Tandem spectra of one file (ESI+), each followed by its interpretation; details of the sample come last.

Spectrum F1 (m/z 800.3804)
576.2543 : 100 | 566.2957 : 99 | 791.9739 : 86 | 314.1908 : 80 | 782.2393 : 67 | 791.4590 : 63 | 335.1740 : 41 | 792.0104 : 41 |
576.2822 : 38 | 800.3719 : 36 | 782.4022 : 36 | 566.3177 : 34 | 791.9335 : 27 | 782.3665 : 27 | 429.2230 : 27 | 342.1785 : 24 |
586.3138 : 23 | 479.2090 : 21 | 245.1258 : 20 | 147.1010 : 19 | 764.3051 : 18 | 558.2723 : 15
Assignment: Unknown. Retention time: 15.1 min.

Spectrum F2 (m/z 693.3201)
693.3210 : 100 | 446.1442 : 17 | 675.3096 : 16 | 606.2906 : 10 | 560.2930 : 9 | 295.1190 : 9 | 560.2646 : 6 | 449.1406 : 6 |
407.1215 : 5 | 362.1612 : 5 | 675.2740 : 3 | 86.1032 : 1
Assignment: Neutral losses: H2O to 675.3096. Tentative formulas, best first: C34H49N2O13+ (score 0.24, explains 90%). Retention time: 15.2 min.

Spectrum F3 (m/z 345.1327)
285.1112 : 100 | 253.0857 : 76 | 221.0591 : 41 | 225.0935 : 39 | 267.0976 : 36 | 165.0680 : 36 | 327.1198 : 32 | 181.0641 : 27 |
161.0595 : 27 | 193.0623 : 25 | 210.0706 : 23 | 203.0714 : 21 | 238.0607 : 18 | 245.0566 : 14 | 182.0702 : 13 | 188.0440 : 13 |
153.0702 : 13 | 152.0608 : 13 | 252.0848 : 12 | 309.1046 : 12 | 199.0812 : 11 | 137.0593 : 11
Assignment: Best ion formula, uncertain: C19H21O6+. This ion alone may not settle the call. Retention time: 15.0 min.

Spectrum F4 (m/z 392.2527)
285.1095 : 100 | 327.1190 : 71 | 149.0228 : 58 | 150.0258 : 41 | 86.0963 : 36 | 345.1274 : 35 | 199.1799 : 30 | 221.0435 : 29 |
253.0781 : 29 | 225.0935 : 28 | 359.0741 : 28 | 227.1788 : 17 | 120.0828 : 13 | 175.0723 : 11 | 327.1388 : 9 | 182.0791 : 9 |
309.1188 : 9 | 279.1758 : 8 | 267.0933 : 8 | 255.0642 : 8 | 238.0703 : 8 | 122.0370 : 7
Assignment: Composition C21H34N3O4+; not identified further. A better scan would help confirm this. Much of the strong signal is not assigned to this ion. Retention time: 15.0 min.

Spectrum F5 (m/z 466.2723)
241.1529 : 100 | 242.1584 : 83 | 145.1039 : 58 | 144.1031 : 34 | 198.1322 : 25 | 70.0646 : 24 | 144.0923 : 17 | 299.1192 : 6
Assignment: Small ions: 144.1031 C7H14NO2+, 70.0646 C4H8N+. Often a marker: 70.0646 (proline immonium); isomers are possible. Retention time: 15.2 min.

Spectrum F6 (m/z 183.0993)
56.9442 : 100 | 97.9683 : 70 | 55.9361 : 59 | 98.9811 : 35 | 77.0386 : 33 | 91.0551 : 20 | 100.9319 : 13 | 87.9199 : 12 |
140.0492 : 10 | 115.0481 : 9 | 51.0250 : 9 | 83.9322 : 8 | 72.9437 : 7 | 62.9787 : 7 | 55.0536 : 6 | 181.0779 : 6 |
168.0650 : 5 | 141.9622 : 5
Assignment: Small ions: 55.0536 C4H7+. Retention time: 15.0 min.

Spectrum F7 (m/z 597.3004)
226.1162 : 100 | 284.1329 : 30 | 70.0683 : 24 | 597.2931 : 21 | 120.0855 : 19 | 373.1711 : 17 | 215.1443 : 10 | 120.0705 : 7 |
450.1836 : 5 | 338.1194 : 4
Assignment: Best ion formula, uncertain: C30H41N6O7+. This ion alone may not settle the call. Retention time: 15.1 min.
Annotated peaks: m/z 215.1443 C15H19O+ | m/z 450.1836 C28H24N3O3+

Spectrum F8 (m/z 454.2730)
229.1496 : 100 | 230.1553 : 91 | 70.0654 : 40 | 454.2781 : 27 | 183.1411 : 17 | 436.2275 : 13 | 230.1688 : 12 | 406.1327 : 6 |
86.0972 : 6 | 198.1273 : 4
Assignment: Composition C22H37N4O6+; not identified further. What was isolated is the M+1 isotope of that ion. Retention time: 15.3 min.

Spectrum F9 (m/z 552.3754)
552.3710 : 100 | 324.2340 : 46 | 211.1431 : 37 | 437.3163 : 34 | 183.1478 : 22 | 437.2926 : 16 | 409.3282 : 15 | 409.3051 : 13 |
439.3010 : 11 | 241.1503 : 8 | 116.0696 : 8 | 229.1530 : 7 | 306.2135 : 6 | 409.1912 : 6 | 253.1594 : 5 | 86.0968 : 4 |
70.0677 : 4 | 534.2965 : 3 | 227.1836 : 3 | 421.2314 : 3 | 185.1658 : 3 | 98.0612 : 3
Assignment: Small ions: 98.0612 C5H8NO+, 86.0968 C5H12N+. Retention time: 15.3 min.

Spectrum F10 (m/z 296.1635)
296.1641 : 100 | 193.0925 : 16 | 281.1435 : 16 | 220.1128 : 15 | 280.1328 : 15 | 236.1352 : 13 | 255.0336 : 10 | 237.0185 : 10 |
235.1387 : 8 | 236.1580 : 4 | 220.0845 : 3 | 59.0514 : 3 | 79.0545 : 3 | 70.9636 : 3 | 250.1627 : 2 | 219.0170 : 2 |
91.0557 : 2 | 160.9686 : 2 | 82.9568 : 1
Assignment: Best ion formula, uncertain: C19H22NO2+. Retention time: 15.0 min.

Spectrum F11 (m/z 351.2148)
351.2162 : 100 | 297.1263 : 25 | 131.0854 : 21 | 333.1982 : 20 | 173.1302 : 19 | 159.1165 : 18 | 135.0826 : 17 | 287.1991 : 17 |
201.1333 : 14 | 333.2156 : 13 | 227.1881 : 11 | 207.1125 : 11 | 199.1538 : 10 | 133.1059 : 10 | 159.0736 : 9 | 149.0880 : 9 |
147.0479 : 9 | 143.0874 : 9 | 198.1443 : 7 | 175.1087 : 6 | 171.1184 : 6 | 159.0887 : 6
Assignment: Best ion formula, uncertain: C20H31O5+. Retention time: 15.0 min.

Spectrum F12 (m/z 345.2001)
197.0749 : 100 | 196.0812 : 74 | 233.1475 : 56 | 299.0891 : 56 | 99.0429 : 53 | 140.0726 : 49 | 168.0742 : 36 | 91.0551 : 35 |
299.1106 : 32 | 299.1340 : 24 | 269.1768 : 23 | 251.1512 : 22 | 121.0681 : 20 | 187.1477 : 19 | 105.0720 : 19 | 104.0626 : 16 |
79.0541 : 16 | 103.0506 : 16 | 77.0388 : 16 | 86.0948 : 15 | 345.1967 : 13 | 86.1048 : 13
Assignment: Small ions: 91.0551 C7H7+, 79.0541 C6H7+, 77.0388 C6H5+. Often a marker: 91.0551 (benzyl or tropylium); isomers are possible. Retention time: 15.3 min.

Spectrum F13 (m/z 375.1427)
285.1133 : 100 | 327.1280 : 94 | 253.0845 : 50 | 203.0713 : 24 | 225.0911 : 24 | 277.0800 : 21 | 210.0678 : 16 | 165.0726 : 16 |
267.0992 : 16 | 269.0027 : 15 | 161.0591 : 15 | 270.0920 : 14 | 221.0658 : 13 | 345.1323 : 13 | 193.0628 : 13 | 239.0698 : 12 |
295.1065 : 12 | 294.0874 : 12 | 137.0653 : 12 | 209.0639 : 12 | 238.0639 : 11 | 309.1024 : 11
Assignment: Best ion formula, uncertain: C20H23O7+. Retention time: 15.0 min.

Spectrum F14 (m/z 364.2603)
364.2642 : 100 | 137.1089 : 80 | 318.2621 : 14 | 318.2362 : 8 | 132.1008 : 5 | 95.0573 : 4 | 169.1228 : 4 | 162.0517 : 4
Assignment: Tentative formulas, best first: C18H39NO4P+ (score 0.11, explains 38%). Retention time: 15.2 min.

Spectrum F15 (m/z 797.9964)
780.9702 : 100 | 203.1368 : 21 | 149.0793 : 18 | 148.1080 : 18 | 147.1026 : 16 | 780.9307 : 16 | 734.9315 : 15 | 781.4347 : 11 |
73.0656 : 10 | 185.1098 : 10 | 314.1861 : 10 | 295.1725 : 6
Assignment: Neutral losses: NH3 to 780.9702. Small ions: 148.1080 C5H14N3O2+, 147.1026 C7H15O3+, 73.0656 C4H9O+. Retention time: 15.0 min.

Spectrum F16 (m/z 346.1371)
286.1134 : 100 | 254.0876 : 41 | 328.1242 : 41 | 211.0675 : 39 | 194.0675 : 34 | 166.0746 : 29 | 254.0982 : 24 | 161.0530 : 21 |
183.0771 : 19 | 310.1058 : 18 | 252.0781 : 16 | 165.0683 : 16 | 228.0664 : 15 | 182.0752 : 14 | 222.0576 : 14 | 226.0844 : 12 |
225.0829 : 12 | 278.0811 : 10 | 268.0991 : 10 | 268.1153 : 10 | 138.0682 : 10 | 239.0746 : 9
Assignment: Neutral losses: C6H12O6 to 166.0746. Retention time: 15.0 min.

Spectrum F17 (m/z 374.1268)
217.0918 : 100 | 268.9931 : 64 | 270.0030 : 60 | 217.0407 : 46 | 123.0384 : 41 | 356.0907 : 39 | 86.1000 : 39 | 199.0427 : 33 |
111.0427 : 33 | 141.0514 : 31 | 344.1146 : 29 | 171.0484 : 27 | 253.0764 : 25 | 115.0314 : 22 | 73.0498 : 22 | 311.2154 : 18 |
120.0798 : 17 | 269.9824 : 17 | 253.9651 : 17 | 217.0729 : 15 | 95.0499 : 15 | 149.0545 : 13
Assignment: Neutral losses: C8H13NO5 to 171.0484. Small ions: 95.0499 C6H7O+. Retention time: 15.0 min.

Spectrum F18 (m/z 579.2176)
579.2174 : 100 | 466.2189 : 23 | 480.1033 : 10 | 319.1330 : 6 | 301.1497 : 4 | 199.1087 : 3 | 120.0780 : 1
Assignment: Tentative formulas, best first: C30H36NaO10+ (score 0.20, explains 100%). Retention time: 15.2 min.

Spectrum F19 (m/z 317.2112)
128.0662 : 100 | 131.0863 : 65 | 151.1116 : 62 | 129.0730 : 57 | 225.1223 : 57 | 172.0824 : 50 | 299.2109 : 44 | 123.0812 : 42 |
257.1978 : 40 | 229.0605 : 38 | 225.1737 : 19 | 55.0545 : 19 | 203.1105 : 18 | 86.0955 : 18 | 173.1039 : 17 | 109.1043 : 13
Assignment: Small ions: 131.0863 C10H11+, 123.0812 C8H11O+, 86.0955 C5H12N+, 55.0545 C4H7+. Often a marker: 86.0955 (leucine or isoleucine immonium); isomers are possible. Retention time: 15.2 min.

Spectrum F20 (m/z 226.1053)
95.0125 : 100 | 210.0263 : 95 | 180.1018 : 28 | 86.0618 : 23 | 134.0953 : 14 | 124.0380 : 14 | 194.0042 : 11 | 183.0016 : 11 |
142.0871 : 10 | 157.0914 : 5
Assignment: Neutral losses: CH2O2 to 180.1018. Small ions: 142.0871 C7H12NO2+, 95.0125 C5H3O2+. Retention time: 15.1 min.

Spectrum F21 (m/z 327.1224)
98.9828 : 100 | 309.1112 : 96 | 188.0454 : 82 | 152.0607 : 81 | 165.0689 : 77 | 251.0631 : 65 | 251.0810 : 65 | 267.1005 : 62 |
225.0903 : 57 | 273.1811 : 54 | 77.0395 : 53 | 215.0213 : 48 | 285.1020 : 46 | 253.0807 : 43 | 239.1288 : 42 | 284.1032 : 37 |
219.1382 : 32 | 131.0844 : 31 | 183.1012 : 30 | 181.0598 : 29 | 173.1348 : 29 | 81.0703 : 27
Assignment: Small ions: 81.0703 C6H9+, 77.0395 C6H5+. Retention time: 15.0 min.

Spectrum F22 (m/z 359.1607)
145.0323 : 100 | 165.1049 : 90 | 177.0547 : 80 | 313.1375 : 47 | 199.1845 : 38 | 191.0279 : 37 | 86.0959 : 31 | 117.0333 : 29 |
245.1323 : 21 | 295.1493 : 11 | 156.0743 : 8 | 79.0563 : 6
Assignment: Best ion formula, uncertain: C19H23N2O5+. A better scan would help confirm this. Retention time: 15.3 min.

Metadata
Source given for the study: vinegar
Acquired on: Agilent 5977B,  TripleTOF5600
Material: commercial vinegar
Dataset: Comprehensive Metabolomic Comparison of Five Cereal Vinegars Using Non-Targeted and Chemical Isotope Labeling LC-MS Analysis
